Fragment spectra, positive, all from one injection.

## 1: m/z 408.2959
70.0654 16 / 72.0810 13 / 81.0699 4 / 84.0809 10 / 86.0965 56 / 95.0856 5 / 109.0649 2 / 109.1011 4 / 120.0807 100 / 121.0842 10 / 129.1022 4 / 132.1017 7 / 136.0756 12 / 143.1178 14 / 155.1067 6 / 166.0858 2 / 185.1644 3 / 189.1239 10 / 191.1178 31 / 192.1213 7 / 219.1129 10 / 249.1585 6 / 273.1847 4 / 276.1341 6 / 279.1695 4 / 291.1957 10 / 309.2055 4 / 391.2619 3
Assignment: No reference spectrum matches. No formula scored well. Low-mass fragments fit 155.1067 C9H15O2+, 120.0807 C8H10N+, 86.0965 C5H12N+, 84.0809 C5H10N+, 72.0810 C4H10N+, 70.0654 C4H8N+. Commonly read as 120.0807 (phenylalanine immonium), 86.0965 (leucine or isoleucine immonium), 70.0654 (proline immonium), though other structures fit. tR 153 s.

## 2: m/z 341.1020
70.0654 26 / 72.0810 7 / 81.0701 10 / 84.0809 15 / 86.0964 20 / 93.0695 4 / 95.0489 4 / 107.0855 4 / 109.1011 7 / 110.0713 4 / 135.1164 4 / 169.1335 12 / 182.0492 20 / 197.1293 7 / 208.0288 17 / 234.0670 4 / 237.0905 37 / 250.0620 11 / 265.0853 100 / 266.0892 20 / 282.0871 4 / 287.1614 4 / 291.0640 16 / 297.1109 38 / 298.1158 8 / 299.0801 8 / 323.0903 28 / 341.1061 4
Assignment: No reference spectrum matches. No formula scored well. Precursor loses H2O to 323.0903. Low-mass fragments fit 109.1011 C8H13+, 86.0964 C5H12N+, 84.0809 C5H10N+, 81.0701 C6H9+, 72.0810 C4H10N+, 70.0654 C4H8N+. Commonly read as 86.0964 (leucine or isoleucine immonium), 70.0654 (proline immonium), though other structures fit. tR 154 s.

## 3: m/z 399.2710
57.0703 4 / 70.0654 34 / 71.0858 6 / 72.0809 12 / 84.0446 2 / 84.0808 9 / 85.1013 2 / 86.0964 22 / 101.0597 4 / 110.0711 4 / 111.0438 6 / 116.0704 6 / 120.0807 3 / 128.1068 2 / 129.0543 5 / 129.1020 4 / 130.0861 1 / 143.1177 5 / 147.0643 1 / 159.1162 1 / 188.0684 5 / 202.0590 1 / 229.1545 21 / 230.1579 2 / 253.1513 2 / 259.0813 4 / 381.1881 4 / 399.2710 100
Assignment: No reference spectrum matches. No formula scored well. Low-mass fragments fit 120.0807 C8H10N+, 116.0704 C5H10NO2+, 86.0964 C5H12N+, 85.1013 C6H13+, 84.0808 C5H10N+, 72.0809 C4H10N+, 71.0858 C5H11+, 70.0654 C4H8N+, 57.0703 C4H9+. Commonly read as 86.0964 (leucine or isoleucine immonium), 84.0808 (lysine or pipecolate immonium), 70.0654 (proline immonium), though other structures fit. tR 153 s.

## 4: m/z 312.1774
55.0548 3 C4H7+ / 57.0702 3 C4H9+ / 69.0703 6 C5H9+ / 70.0653 10 C4H8N+ / 71.0856 3 C5H11+ / 72.0809 3 C4H10N+ / 79.0546 2 C6H7+ / 81.0698 7 C6H9+ / 84.0807 15 C5H10N+ / 85.0651 2 C5H9O+ / 86.0963 13 C5H12N+ / 91.0541 3 C7H7+ / 95.0601 2 / 110.0713 22 / 116.0708 2 C5H10NO2+ / 120.0809 8 C8H10N+ / 123.0799 2 C8H11O+ / 133.1010 3 C10H13+ / 149.0597 11 C9H9O2+ / 156.0767 11 / 205.0350 10 / 248.9007 4 / 249.1966 2 / 266.2222 8 / 293.1354 3 / 294.1666 6 C14H25NNaO4+ (H2O lost) / 295.1510 10 C14H24NaO5+ (NH3 lost) / 312.1773 100 C14H27NNaO5+ (precursor)
Assignment: Ion formula probably C14H27NNaO5+. tR 150 s.

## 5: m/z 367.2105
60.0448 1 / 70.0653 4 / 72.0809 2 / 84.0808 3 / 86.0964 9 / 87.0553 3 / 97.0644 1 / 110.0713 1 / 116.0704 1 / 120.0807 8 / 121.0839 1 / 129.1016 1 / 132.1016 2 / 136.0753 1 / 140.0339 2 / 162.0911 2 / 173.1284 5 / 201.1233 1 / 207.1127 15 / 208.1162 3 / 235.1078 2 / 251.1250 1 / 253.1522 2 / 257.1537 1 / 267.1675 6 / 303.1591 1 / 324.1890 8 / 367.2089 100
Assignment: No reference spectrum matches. No formula scored well. Low-mass fragments fit 140.0339 C6H6NO3+, 120.0807 C8H10N+, 116.0704 C5H10NO2+, 87.0553 C3H7N2O+, 86.0964 C5H12N+, 84.0808 C5H10N+, 72.0809 C4H10N+, 70.0653 C4H8N+, 60.0448 C2H6NO+. Commonly read as 120.0807 (phenylalanine immonium), 86.0964 (leucine or isoleucine immonium), 84.0808 (lysine or pipecolate immonium), though other structures fit. tR 147 s.

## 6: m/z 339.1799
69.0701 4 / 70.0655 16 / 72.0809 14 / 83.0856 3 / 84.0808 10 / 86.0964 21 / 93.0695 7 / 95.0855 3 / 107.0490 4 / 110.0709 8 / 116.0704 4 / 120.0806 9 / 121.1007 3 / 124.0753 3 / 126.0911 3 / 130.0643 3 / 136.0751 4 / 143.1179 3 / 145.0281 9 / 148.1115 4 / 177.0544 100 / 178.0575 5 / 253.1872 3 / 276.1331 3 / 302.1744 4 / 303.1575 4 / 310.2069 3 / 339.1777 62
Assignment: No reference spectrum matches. No formula scored well. Low-mass fragments fit 120.0806 C8H10N+, 110.0709 C5H8N3+, 93.0695 C7H9+, 86.0964 C5H12N+, 84.0808 C5H10N+, 72.0809 C4H10N+, 70.0655 C4H8N+. Commonly read as 86.0964 (leucine or isoleucine immonium), 70.0655 (proline immonium), though other structures fit. tR 152 s.

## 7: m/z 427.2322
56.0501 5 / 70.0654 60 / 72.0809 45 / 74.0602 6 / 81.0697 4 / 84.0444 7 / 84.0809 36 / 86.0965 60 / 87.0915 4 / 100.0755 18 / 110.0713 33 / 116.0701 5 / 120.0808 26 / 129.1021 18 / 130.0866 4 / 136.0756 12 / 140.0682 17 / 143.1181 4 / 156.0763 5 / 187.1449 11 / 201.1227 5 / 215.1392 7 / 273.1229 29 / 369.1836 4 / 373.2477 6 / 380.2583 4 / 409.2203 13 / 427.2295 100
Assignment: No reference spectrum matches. No formula scored well. Precursor loses H2O to 409.2203. Low-mass fragments fit 156.0763 C6H10N3O2+, 143.1181 C7H15N2O+, 130.0866 C6H12NO2+, 120.0808 C8H10N+, 116.0701 C5H10NO2+, 87.0915 C4H11N2+, 86.0965 C5H12N+, 84.0809 C5H10N+, 84.0444 C4H6NO+, 81.0697 C6H9+, 74.0602 C3H8NO+, 72.0809 C4H10N+, 70.0654 C4H8N+, 56.0501 C3H6N+. Commonly read as 120.0808 (phenylalanine immonium), 86.0965 (leucine or isoleucine immonium), 84.0809 (lysine or pipecolate immonium), though other structures fit. tR 151 s.

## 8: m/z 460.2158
69.0701 4 C5H9+ / 70.0653 40 / 72.0810 94 / 84.0809 20 / 86.0964 100 / 87.0996 9 / 89.1072 17 / 107.0490 8 C7H7O+ / 110.0711 8 / 115.0864 3 / 116.0701 10 / 118.0861 34 / 120.0807 16 / 129.1020 11 / 130.0862 4 / 132.1020 4 / 137.0594 13 C8H9O2+ / 140.0678 8 / 157.1335 7 / 185.1276 4 / 187.1075 19 / 215.1025 14 / 215.1382 16 / 231.1697 17 / 245.1859 10 / 263.1391 4 / 401.1580 12 / 460.2162 69 C21H34NO10+ (precursor)
Assignment: Ion formula probably C21H34NO10+. A better scan would help confirm this. tR 150 s.

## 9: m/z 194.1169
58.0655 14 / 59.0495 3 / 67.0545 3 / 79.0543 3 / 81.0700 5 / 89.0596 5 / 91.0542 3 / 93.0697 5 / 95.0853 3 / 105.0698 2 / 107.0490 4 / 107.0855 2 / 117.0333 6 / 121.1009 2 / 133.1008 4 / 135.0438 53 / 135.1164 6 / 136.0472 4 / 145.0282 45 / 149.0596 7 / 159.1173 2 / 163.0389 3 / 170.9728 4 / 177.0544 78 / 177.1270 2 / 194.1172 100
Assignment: Ion formula probably C11H16NO2+. tR 151 s.

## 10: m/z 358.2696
69.0702 3 / 70.0652 4 / 72.0810 3 / 81.0700 3 / 84.0809 6 C5H10N+ / 86.0964 100 C5H12N+ / 87.0996 5 / 93.0698 2 / 97.0285 3 / 107.0854 2 / 116.0706 3 / 161.0962 2 / 199.1802 43 C11H23N2O+ / 200.1839 5 / 227.1753 16 C12H23N2O2+ / 245.1851 5 C12H25N2O3+
Assignment: C18H36N3O4+; most likely C18H35N3O4 as [M+H]+. No structure assigned. tR 153 s.
Candidates for C18H35N3O4 [M+H]+, with the chance of each: 0.15 Leu-leu-leu, CC(C)CC(N)C(=O)NC(CC(C)C)C(=O)NC(CC(C)C)C(=O)O; 0.04 Ile-Ile-Ile, CCC(C)C(N)C(=O)NC(C(=O)NC(C(=O)O)C(C)CC)C(C)CC; 0.81 something else

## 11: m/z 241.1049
67.0545 6 C5H7+ / 69.0702 6 C5H9+ / 79.0544 6 C6H7+ / 81.0700 8 C6H9+ / 86.0965 6 / 93.0698 7 C7H9+ / 95.0853 8 C7H11+ / 107.0491 93 C7H7O+ / 107.0857 6 C8H11+ / 108.0524 7 / 111.0439 6 C6H7O2+ / 117.0698 6 C9H9+ / 121.0645 11 C8H9O+ / 121.1010 6 / 123.0803 6 C8H11O+ / 131.0853 6 C10H11+ / 135.1167 6 / 145.1010 6 / 159.1168 14 / 169.1009 7 / 177.0909 6 / 177.1269 15 / 187.1117 9 / 195.0990 13 C9H16NaO3+ (CH2O2 lost) / 195.1382 6 / 205.1225 21 / 223.1318 13 / 241.1046 100 C10H18NaO5+ (precursor)
Assignment: C10H18NaO5+; most likely C10H18O5 as [M+Na]+. No structure assigned. This ion alone may not settle the call. tR 148 s.

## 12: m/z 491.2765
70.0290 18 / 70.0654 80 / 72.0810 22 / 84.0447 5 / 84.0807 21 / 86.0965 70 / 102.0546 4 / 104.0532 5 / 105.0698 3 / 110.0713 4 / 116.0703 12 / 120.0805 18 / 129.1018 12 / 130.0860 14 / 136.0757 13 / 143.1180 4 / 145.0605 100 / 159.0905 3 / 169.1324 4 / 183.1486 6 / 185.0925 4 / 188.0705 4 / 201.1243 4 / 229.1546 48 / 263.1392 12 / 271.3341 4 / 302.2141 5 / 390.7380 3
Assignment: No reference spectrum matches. No formula scored well. Low-mass fragments fit 145.0605 C5H9N2O3+, 120.0805 C8H10N+, 116.0703 C5H10NO2+, 86.0965 C5H12N+, 84.0807 C5H10N+, 72.0810 C4H10N+, 70.0654 C4H8N+, 70.0290 C3H4NO+. Commonly read as 120.0805 (phenylalanine immonium), 86.0965 (leucine or isoleucine immonium), 84.0807 (lysine or pipecolate immonium), though other structures fit. tR 152 s.

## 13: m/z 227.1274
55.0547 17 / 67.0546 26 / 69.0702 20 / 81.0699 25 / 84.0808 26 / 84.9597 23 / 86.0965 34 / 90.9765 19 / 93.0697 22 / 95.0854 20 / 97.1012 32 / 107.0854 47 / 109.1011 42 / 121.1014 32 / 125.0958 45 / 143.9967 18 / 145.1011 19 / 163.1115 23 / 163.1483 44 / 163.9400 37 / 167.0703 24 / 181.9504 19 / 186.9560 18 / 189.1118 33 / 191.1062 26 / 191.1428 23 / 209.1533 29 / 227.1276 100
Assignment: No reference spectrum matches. No formula scored well. Precursor loses 2 H2O to 191.1062, CH2O2 + H2O to 163.1115, C5H8O4 to 95.0854, C6H10O4 to 81.0699. Low-mass fragments fit 109.1011 C8H13+, 107.0854 C8H11+, 97.1012 C7H13+, 95.0854 C7H11+, 93.0697 C7H9+, 86.0965 C5H12N+, 84.0808 C5H10N+, 81.0699 C6H9+, 69.0702 C5H9+, 67.0546 C5H7+, 55.0547 C4H7+. Commonly read as 86.0965 (leucine or isoleucine immonium), 84.0808 (lysine or pipecolate immonium), though other structures fit. tR 152 s.

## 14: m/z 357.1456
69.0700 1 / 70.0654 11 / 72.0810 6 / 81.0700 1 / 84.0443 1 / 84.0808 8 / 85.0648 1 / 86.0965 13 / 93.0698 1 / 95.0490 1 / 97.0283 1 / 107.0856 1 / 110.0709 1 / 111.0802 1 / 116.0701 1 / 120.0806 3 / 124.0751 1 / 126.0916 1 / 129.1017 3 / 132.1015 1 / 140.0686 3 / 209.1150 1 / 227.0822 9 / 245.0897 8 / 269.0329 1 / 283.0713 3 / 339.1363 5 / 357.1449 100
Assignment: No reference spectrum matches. Formula candidates: C14H26N2NaO5S+, score 0.11. Precursor loses H2O to 339.1363. Low-mass fragments fit 126.0916 C7H12NO+, 120.0806 C8H10N+, 116.0701 C5H10NO2+, 110.0709 C5H8N3+, 107.0856 C8H11+, 93.0698 C7H9+, 86.0965 C5H12N+, 85.0648 C5H9O+, 84.0808 C5H10N+, 84.0443 C4H6NO+, 81.0700 C6H9+, 72.0810 C4H10N+, 70.0654 C4H8N+, 69.0700 C5H9+. Commonly read as 120.0806 (phenylalanine immonium), 86.0965 (leucine or isoleucine immonium), 84.0808 (lysine or pipecolate immonium), though other structures fit. tR 148 s.

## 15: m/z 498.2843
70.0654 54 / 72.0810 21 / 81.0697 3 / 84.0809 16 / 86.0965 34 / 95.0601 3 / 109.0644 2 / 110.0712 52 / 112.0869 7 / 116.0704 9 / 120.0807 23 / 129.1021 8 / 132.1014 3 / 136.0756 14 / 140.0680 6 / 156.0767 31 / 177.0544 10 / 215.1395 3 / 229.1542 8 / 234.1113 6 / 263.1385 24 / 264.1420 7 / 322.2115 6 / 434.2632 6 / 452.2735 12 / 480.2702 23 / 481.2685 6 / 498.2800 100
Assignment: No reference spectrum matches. No formula scored well. Low-mass fragments fit 120.0807 C8H10N+, 116.0704 C5H10NO2+, 95.0601 C5H7N2+, 86.0965 C5H12N+, 84.0809 C5H10N+, 81.0697 C6H9+, 72.0810 C4H10N+, 70.0654 C4H8N+. Commonly read as 120.0807 (phenylalanine immonium), 86.0965 (leucine or isoleucine immonium), 84.0809 (lysine or pipecolate immonium), though other structures fit. tR 151 s.

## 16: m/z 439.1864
70.0654 12 C4H8N+ / 72.0810 62 C4H10N+ / 84.0808 6 C5H10N+ / 86.0964 17 C5H12N+ / 119.0492 5 C8H7O+ / 120.0812 5 C8H10N+ / 147.0439 95 C9H7O2+ / 148.0472 13 / 201.0543 69 C12H9O3+ / 202.0574 10 / 203.1176 11 C12H15N2O+ / 204.1018 100 C12H14NO2+ / 205.1051 17 / 218.1179 5 C13H16NO2+ / 221.1285 12 C12H17N2O2+ / 256.0600 44 C14H10NO4+ / 257.0624 6 / 274.1904 9 / 275.1740 18 C16H23N2O2+ / 291.0634 8 C18H11O4+ / 292.2012 59 / 293.2046 14 / 298.1067 19 C17H16NO4+ / 323.0906 37 C19H15O5+ / 324.0943 9 / 422.1600 27 C24H24NO6+ (NH3 lost) / 423.1635 7 / 439.1857 46 C24H27N2O6+ (precursor)
Assignment: C24H27N2O6+; most likely C24H26N2O6 as [M+H]+. No structure assigned. A better scan would help confirm this. tR 147 s.

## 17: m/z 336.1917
55.0547 2 / 70.0653 9 C4H8N+ / 72.0811 22 C4H10N+ / 81.0698 4 / 84.0809 10 C5H10N+ / 86.0965 62 C5H12N+ / 87.0997 5 / 91.0540 3 / 95.0853 4 C7H11+ / 109.1012 4 / 116.0708 4 C5H10NO2+ / 119.0855 4 / 120.0807 53 C8H10N+ / 121.0839 5 / 121.1008 4 / 136.0753 3 / 137.0459 4 / 143.1178 100 C7H15N2O+ / 144.1215 7 / 164.0690 4 / 166.0862 36 C9H12NO2+ / 167.0895 5 / 171.1128 17 C8H15N2O2+ / 177.1020 5 C10H13N2O+
Assignment: [M+H]+ of C17H25N3O4; a weak lead is Gly-Leu-Phe, CC(C)CC(NC(=O)CN)C(=O)NC(Cc1ccccc1)C(=O)O or something close to it. tR 153 s.
Candidates for C17H25N3O4 [M+H]+, with the chance of each: 0.29 Gly-Leu-Phe, CC(C)CC(NC(=O)CN)C(=O)NC(Cc1ccccc1)C(=O)O; 0.05 Gly-Phe-Leu, CC(C)CC(NC(=O)C(Cc1ccccc1)NC(=O)CN)C(=O)O; 0.05 Gly-Phe-Ile, CCC(C)C(NC(=O)C(Cc1ccccc1)NC(=O)CN)C(=O)O; 0.05 Gly-Ile-Phe, CCC(C)C(NC(=O)CN)C(=O)NC(Cc1ccccc1)C(=O)O; 0.56 something else

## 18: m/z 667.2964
70.0654 16 C4H8N+ / 72.0811 14 C4H10N+ / 84.0809 8 C5H10N+ / 86.0964 14 C5H12N+ / 120.0805 7 C8H10N+ / 122.0598 8 C7H8NO+ / 140.0704 43 C7H10NO2+ / 142.0865 14 C7H12NO2+ / 148.0754 31 C9H10NO+ / 164.0703 8 C9H10NO2+ / 174.0552 4 / 182.0805 9 C9H12NO3+ / 194.0805 3 / 204.0654 7 C11H10NO3+ / 206.0824 4 / 287.1382 36 C16H19N2O3+ / 299.1379 4 / 305.1484 100 C16H21N2O4+ / 306.1501 16 / 313.1197 6 C17H17N2O4+ / 327.1330 28 C18H19N2O4+ / 341.1494 23 C19H21N2O4+ / 342.1551 3 / 367.1290 9 C20H19N2O5+ / 482.2277 49 C26H32N3O6+ / 483.2325 18 / 508.2040 8 / 591.2830 4 C32H39N4O7+ (C2H4O3 lost)
Assignment: C34H43N4O10+; most likely C34H42N4O10 as [M+H]+. No structure assigned. tR 153 s.
Candidates for C34H42N4O10 [M+H]+, with the chance of each: 0.07 COC(=O)C1C(=O)c2c([nH]c(CC3NC(=O)C(C)=C3CCO)c2C)C1c1[nH]c(CC2NC(=O)C(C(O)CO)=C2C)c(C)c1CCC(=O)O (in silico); 0.03 Cc1c(C=O)[nH]c(Cc2[nH]c3c(c2C)C(=O)C(C(=O)O)C3c2[nH]c(CC3NC(=O)C(C(O)CO)C3C)c(C)c2CCC(=O)O)c1CCO (in silico); 0.90 something else

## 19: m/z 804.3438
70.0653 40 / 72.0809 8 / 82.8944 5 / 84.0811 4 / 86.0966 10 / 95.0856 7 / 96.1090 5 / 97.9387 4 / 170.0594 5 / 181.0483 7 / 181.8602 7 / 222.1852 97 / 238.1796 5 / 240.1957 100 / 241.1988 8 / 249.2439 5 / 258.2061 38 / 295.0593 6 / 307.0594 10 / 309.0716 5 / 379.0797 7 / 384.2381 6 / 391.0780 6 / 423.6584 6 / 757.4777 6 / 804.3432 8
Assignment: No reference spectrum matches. No formula scored well. Low-mass fragments fit 95.0856 C7H11+, 86.0966 C5H12N+, 72.0809 C4H10N+, 70.0653 C4H8N+. Commonly read as 70.0653 (proline immonium), though other structures fit. tR 152 s.

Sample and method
Species: Mus musculus
Instrument: Q Exactive
Preparation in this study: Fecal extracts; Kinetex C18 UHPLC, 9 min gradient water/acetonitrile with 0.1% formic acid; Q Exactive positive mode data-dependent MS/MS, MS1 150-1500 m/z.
Strain: C57BL/6N
Material: feces
Method: C18 UHPLC, Q Exactive, positive mode
Study: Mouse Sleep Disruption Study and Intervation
